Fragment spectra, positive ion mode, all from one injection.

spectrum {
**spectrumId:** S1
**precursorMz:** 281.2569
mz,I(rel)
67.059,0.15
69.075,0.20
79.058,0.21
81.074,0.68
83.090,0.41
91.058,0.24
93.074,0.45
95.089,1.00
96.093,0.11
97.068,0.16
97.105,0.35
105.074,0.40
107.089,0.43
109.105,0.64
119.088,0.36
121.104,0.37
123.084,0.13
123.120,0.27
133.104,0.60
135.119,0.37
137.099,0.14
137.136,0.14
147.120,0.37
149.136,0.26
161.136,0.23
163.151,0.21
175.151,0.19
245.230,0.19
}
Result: No annotation. Retention time: 407 s.

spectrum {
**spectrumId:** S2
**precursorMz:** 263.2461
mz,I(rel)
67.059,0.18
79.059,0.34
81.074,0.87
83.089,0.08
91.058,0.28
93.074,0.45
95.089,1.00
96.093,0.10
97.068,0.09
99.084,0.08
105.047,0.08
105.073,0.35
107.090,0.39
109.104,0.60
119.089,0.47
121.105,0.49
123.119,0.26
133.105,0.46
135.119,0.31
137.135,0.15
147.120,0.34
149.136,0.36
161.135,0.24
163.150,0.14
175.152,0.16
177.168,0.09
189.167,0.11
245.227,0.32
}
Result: Unassigned. Retention time: 408 s.

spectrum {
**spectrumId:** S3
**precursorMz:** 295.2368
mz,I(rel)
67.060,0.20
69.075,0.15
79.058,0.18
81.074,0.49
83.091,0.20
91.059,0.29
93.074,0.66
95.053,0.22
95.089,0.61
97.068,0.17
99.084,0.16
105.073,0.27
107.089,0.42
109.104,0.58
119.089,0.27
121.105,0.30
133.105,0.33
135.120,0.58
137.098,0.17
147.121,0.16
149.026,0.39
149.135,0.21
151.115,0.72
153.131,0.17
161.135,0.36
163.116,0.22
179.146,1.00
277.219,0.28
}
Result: Unassigned. Retention time: 411 s.

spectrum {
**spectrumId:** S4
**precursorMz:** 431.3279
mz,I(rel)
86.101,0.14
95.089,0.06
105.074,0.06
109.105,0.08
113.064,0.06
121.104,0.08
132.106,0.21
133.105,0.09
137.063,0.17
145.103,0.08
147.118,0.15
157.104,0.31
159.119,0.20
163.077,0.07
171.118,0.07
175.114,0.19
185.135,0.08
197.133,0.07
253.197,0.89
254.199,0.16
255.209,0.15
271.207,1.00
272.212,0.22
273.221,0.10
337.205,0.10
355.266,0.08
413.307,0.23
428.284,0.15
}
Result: Small ions: 171.118 C13H15+, 159.119 C12H15+, 147.118 C11H15+, 145.103 C11H13+. Retention time: 414 s.

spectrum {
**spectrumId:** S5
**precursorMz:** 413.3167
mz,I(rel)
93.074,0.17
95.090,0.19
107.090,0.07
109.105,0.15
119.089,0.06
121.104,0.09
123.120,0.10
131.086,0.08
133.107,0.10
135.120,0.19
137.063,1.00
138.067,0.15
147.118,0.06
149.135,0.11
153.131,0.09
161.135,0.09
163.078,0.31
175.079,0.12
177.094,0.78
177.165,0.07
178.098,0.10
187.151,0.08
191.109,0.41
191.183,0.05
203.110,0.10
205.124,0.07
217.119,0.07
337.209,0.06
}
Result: Small ions: 149.135 C11H17+, 147.118 C11H15+, 131.086 C10H11+. Retention time: 419 s.

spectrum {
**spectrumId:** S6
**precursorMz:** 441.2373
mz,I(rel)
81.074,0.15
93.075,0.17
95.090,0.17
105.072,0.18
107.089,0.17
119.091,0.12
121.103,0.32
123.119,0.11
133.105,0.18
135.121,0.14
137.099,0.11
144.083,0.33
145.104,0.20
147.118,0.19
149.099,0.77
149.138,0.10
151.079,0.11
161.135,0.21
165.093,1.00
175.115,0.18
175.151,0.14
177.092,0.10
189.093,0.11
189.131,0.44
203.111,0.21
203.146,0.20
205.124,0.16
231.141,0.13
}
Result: Small ions: 147.118 C11H15+, 121.103 C9H13+. Retention time: 420 s.

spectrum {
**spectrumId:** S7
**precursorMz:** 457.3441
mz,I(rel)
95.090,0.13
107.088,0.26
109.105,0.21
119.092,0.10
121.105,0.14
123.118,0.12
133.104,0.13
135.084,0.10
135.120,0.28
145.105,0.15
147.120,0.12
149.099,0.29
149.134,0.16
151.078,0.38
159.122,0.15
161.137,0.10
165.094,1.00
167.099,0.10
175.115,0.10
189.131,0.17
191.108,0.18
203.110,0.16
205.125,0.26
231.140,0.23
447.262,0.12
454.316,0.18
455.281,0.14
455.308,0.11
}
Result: Small ions: 149.134 C11H17+, 123.118 C9H15+, 107.088 C8H11+. Retention time: 421 s.

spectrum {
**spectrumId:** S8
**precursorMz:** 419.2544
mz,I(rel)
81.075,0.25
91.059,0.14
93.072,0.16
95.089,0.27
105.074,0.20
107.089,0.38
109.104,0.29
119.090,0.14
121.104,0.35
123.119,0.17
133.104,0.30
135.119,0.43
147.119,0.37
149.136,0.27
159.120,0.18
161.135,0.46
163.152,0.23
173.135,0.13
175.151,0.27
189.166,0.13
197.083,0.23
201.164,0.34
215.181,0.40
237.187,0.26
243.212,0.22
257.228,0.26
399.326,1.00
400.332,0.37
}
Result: Small ions: 135.119 C10H15+, 123.119 C9H15+, 93.072 C7H9+. Retention time: 423 s.

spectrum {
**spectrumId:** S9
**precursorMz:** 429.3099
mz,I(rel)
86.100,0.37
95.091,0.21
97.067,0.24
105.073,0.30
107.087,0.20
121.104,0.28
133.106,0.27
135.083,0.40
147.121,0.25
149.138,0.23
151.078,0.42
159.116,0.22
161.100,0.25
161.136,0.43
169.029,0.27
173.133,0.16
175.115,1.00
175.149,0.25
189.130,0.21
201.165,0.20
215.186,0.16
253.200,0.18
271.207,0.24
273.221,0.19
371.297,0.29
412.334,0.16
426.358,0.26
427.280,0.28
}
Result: Small ions: 107.087 C8H11+. Retention time: 425 s.

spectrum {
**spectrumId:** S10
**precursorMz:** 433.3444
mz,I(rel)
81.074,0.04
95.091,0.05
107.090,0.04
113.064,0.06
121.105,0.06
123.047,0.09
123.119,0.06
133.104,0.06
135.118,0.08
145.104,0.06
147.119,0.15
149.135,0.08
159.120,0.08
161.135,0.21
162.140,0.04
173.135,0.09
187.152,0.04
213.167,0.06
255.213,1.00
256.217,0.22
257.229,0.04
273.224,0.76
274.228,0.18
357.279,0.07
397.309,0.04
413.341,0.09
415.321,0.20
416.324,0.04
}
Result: Candidate ion formulas, none certain: C26H45N2O3+ (54% of fragment height). Small ions: 135.118 C10H15+, 123.119 C9H15+. Retention time: 431 s.

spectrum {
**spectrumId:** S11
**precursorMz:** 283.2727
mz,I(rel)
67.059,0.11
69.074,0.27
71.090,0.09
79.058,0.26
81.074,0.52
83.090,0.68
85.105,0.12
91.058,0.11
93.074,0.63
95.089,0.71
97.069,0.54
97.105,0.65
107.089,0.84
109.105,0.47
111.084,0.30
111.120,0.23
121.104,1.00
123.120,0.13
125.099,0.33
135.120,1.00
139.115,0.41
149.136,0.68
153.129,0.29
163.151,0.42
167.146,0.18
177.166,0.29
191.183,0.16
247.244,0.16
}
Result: No confident match or formula. Retention time: 436 s.

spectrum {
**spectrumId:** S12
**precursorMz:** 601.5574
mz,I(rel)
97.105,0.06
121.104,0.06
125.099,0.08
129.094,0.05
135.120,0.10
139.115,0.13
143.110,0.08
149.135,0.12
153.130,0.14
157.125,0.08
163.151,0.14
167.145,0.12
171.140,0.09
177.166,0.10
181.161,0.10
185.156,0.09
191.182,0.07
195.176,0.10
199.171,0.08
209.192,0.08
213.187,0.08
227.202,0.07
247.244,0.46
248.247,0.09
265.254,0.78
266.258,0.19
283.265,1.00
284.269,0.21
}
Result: Candidate ion formulas, none certain: C40H73O3+ (62% of fragment height). The first would be C40H72O3 as [M+H]+. If C40H73O3+: peaks explained: 283.265 C18H35O2+, 265.254 C18H33O+, 247.244 C18H31+, 227.202 C14H27O2+, 213.187 C13H25O2+, 209.192 C14H25O+, 199.171 C12H23O2+, 195.176 C13H23O+, 191.182 C14H23+, 185.156 C11H21O2+, 181.161 C12H21O+, 177.166 C13H21+, 171.140 C10H19O2+, 167.145 C11H19O+, 163.151 C12H19+. Retention time: 437 s.

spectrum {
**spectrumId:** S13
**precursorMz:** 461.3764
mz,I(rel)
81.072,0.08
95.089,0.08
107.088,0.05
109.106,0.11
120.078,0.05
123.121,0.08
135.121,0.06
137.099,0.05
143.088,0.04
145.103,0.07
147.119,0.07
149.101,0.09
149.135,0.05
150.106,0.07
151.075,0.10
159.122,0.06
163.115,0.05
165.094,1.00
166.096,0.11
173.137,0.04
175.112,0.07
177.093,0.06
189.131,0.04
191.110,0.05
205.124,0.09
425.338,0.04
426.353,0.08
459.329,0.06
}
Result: Small ions: 145.103 C11H13+, 81.072 C6H9+. Retention time: 449 s.

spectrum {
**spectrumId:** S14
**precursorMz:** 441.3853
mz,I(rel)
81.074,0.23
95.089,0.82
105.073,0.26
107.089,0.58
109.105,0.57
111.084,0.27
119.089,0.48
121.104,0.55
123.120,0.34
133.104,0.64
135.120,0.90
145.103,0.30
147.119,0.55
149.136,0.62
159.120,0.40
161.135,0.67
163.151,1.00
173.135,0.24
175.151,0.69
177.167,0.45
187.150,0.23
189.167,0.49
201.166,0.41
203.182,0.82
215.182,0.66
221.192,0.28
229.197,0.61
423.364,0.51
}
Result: Small ions: 147.119 C11H15+, 145.103 C11H13+. Retention time: 449 s.

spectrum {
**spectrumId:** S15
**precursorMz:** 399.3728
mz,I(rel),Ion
95.088,0.38,C7H11+
105.076,0.26,
109.105,0.59,
123.047,0.51,
131.087,0.98,C10H11+
133.103,1.00,C10H13+
135.121,0.75,
147.119,0.60,C11H15+
149.136,0.34,
159.123,0.39,
161.137,0.36,
201.166,0.30,C15H21+
203.182,0.35,C15H23+
215.180,0.29,C16H23+
217.051,0.53,
243.210,0.68,C18H27+
257.231,0.25,
261.224,0.34,
}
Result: Ion formula probably C27H47N2+. A better scan would help confirm this. Confidence 0.68. Retention time: 463 s.
Chance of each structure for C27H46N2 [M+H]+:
- 11% CC1CCC(C(C)C2CCC3C4CC=C5CC(N)CCC5(C)C4CCC23C)NC1
- 8% CC(C)CCCC(C)C1CCC2C3CCC4=CC(N=N)CCC4(C)C3CCC12C
- 81% none of these

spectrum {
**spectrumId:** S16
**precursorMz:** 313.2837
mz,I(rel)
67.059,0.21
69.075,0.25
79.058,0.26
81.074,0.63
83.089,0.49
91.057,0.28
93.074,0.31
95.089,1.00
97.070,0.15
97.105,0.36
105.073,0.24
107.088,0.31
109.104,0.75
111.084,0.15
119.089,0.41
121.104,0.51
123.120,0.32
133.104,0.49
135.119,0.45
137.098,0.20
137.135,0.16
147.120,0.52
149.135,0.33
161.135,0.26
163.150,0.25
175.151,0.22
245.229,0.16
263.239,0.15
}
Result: Ion formula probably C18H37N2O2+. A better scan would help confirm this. Much of the strong signal is not assigned to this ion. Retention time: 464 s.

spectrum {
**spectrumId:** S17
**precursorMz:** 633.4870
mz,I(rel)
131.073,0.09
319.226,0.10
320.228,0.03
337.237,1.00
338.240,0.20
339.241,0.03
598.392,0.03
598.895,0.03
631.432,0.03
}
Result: Candidate ion formulas, none certain: C37H65N2O6+ (68% of fragment height). Retention time: 472 s.

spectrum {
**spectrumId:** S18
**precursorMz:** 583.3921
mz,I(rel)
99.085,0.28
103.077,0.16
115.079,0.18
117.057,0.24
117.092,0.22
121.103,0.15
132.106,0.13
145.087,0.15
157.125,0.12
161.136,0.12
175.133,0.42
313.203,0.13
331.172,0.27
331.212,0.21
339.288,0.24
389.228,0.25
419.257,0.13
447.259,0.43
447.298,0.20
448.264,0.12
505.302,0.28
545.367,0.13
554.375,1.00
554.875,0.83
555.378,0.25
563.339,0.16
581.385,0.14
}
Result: Small ions: 121.103 C9H13+, 103.077 C5H11O2+. Retention time: 474 s.

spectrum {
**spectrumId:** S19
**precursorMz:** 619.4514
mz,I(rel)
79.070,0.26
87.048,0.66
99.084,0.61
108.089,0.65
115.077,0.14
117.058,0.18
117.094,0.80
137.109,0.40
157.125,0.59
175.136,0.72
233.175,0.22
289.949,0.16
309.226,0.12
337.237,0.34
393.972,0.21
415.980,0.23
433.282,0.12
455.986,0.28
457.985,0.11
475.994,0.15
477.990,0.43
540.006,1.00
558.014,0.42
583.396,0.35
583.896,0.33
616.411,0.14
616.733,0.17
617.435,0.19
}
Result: Small ions: 137.109 C8H13N2+, 115.077 C6H11O2+. Retention time: 498 s.

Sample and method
Organism: Mus musculus
MS platform: impact
Study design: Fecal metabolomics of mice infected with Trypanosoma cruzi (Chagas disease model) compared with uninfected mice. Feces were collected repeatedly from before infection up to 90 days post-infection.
Material: feces
Treatment: uninfected control
Latitude and longitude as deposited: 32.84 N, 117.26 W
Extract: 50% methanol
Time: day 35 post-infection
Health: healthy
Method: LC-MS C18 positive ESI, maXis Impact
Infection phase: post
